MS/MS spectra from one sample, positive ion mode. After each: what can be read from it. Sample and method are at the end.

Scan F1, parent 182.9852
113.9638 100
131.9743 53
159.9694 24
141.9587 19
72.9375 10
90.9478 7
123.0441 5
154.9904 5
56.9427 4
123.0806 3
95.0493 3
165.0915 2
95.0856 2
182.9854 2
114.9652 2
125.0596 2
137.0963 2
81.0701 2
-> Reads as inorganic or metal-containing ion. RT = 3.6 min

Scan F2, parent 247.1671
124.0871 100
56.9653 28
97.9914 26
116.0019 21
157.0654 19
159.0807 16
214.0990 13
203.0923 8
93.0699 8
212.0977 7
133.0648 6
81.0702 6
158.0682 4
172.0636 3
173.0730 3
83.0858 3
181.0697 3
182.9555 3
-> Tentative composition C12H19N6+. A better scan would help confirm this. RT = 3.6 min

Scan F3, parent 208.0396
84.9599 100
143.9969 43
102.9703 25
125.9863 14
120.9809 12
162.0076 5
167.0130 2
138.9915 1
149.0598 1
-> Reads as calcium adduct ion (CaC7H10N3O2+). RT = 3.6 min

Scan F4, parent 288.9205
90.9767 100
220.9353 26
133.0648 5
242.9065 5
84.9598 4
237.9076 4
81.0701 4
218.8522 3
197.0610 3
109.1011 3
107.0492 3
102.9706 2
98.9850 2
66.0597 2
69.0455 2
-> Reads as inorganic or metal-containing ion. A better scan would help confirm this. RT = 3.6 min

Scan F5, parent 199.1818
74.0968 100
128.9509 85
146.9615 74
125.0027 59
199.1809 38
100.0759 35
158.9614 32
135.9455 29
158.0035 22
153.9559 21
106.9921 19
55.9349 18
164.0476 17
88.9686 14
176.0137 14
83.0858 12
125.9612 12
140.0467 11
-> Low-mass fragments fit 100.0759 C5H10NO+, 83.0858 C6H11+, 74.0968 C4H12N+. RT = 3.7 min

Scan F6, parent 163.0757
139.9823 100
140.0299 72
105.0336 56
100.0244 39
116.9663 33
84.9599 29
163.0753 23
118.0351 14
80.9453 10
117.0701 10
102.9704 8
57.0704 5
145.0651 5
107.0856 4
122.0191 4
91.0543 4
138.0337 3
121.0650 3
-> Tentative composition C10H11O2+. Some main peaks are unassigned, so the spectrum may be mixed. RT = 3.7 min

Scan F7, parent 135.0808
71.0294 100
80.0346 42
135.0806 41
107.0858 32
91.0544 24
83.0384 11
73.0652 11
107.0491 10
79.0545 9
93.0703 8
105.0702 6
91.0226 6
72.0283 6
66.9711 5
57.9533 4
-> The ion is C9H11O+. RT = 3.7 min

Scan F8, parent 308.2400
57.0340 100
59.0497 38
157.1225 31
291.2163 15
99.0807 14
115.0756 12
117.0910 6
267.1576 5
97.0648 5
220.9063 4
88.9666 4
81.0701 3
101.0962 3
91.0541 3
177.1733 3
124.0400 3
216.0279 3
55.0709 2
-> Low-mass fragments fit 99.0807 C6H11O+, 59.0497 C3H7O+, 57.0340 C3H5O+. RT = 3.7 min

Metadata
Organism: Homo sapiens
Instrument: Q Exactive
Study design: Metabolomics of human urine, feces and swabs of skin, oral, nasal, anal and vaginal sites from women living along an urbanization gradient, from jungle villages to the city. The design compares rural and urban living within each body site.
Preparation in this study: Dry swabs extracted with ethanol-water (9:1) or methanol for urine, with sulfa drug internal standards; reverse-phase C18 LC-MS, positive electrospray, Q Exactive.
Sample metadata: material: standard mix of compounds; run type: standard; method: C18 positive ESI, Q Exactive
Data set: Amerindians UrbanizationGradient
